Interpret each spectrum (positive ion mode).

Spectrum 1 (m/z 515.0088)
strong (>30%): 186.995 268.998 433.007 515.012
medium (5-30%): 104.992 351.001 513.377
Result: Probably not a sample metabolite as such: salt cluster ion, C12H18O12Na7+. Estimated probability 0.92. RT = 23 s

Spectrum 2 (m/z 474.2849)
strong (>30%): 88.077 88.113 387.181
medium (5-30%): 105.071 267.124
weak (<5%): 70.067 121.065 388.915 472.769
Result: Tentative formulas, best first: C27H40NO6+ 0.54. If C27H40NO6+: assigned ions: 387.181 C22H27O6+, 267.124 C14H19O5+, 105.071 C8H9+, 88.113 C5H14N+, 88.077 C4H10NO+. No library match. RT = 29 s

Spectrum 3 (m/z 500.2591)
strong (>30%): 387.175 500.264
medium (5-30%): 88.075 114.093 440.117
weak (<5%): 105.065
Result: By mass alone: 105.065 C3H9N2O2+, 88.075 C4H10NO+. Formula: undetermined. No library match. RT = 32 s

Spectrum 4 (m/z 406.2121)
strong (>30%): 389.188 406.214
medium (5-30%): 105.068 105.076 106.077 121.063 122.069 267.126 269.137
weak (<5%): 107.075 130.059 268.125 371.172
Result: Tentative composition C22H30NO6+. The selected precursor is its M+2 isotope peak. RT = 33 s

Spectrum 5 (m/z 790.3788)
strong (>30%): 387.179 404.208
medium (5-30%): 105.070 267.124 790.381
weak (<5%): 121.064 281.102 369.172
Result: Tentative composition C44H56NO12+. This ion alone may not settle the call. Estimated probability 0.73. RT = 34 s.
Peak formulas, by exact mass: 790.381 precursor | 404.208 C22H30NO6+ | 387.179 C22H27O6+ | 267.124 C14H19O5+ | 105.070 C8H9+

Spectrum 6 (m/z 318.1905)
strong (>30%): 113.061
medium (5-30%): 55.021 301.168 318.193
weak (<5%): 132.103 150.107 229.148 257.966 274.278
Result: By mass alone: 113.061 C6H9O2+. Tentative formulas, best first: C15H28NO6+ 0.68. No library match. RT = 35 s

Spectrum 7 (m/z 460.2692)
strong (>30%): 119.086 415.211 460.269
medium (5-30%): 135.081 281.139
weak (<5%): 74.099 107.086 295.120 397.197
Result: Tentative composition C26H38NO6+. Estimated probability 0.59. RT = 36 s.
Peak formulas, by exact mass: 460.269 precursor | 415.211 C24H31O6+ loss of C2H7N | 281.139 C15H21O5+ loss of C11H17NO | 135.081 C9H11O+ | 119.086 C9H11+

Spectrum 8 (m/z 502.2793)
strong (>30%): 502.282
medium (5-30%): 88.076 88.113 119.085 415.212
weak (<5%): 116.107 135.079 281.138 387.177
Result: Tentative formulas, best first: C28H40NO7+ 0.67; C26H41NNaO7+ 0.12. If C28H40NO7+: assigned ions: 415.212 C24H31O6+, 281.138 C15H21O5+, 135.079 C9H11O+, 119.085 C9H11+. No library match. RT = 36 s

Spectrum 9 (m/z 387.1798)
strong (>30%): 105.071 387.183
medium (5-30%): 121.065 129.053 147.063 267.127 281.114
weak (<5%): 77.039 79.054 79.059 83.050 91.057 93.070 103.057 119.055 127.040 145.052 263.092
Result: C22H27O6+; most likely C22H26O6 as [M+H]+. No structure assigned. Estimated probability 0.88. RT = 37 s.
Candidates for C22H26O6 [M+H]+, with the chance of each: Cc1ccc(C2OC3COC(c4ccc(C)cc4)OC3C(C(O)CO)O2)cc1, p=51% | Cc1ccc(C2OCC(C3OC(c4ccc(C)cc4)OC3C(O)CO)O2)cc1, p=5% | Cc1ccc(C2OCC(C(O)C(O)C3COC(c4ccc(C)cc4)O3)O2)cc1, p=4% | something else, p=40%
Peak formulas, by exact mass: 387.183 precursor | 263.092 C14H15O5+ loss of C8H12O | 121.065 C8H9O+ | 105.071 C8H9+ | 93.070 C7H9+

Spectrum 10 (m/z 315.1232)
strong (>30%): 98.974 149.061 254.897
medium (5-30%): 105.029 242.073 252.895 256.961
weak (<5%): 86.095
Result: The ion is C18H19O5+. A better scan would help confirm this. RT = 42 s

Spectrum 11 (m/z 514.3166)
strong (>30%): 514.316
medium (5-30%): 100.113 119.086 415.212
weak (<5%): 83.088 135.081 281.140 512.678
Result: By mass alone: 119.086 C9H11+, 100.113 C6H14N+. Tentative formulas, best first: C30H44NO6+ 0.42. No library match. RT = 44 s

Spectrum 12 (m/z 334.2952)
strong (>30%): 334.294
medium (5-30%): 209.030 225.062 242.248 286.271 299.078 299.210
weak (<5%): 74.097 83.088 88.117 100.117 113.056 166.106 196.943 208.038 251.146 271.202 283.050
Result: Tentative composition C18H40NO4+. A better scan would help confirm this. RT = 49 s

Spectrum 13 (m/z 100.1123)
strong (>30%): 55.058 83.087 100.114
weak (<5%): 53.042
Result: The ion is C6H14N+. RT = 50 s

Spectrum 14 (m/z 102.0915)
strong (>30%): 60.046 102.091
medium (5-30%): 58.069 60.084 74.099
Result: Tentative composition C5H12NO+. RT = 51 s

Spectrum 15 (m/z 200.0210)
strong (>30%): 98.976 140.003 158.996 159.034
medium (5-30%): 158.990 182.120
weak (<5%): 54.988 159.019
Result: Probably not a sample metabolite as such: calcium adduct ion, CaC6H10NO4+. Estimated probability 0.80. RT = 54 s

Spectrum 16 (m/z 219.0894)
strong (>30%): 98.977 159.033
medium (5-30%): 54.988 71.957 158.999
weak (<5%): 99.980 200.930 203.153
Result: Reads as metal adduct ion. Estimated probability 0.71. RT = 54 s

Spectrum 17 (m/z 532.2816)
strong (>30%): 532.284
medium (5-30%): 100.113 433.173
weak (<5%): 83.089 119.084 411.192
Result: Tentative composition C30H35N7NaO+. Estimated probability 0.61. RT = 55 s.
Candidates for C30H35N7O [M+Na]+, with the chance of each: CNCCCCCn1cncc1-c1ncc(-c2ncc(-c3ccc(OC)cc3)n2C)n1Cc1ccccc1, p=40% | something else, p=60%
Peak formulas, by exact mass: 532.284 precursor | 433.173 C24H22N6NaO+ loss of C6H13N | 100.113 C6H14N+

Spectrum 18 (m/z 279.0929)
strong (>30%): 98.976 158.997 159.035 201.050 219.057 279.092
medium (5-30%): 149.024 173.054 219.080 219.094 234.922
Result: The ion is C18H16OP+. Much of the strong signal is not assigned to this ion. RT = 55 s

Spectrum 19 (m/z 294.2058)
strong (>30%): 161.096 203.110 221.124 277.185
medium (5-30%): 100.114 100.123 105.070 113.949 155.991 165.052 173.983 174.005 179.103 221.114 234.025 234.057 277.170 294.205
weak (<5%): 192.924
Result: The ion is C17H28NO3+. Much of the strong signal is not assigned to this ion. RT = 56 s

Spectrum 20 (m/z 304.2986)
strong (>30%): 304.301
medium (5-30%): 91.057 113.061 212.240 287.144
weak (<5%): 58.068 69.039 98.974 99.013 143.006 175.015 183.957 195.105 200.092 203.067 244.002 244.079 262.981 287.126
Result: Tentative composition C21H38N+. A better scan would help confirm this. RT = 56 s

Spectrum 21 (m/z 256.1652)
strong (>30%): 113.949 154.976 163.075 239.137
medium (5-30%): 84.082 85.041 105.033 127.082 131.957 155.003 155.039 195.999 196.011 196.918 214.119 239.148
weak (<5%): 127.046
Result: By mass alone: 85.041 C3H5N2O+, 84.082 C5H10N+. Formula: undetermined. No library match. RT = 58 s

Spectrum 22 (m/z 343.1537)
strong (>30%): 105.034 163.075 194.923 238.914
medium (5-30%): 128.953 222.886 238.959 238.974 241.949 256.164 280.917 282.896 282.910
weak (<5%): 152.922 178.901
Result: [M+H]+ of C20H22O5; best candidate, uncertain: Di(propylene glycol) dibenzoate, CC(COCC(C)OC(=O)c1ccccc1)OC(=O)c1ccccc1. Much of the strong signal is not assigned to this ion. RT = 59 s

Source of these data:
Material: lipid standards
Run type: standard
Method: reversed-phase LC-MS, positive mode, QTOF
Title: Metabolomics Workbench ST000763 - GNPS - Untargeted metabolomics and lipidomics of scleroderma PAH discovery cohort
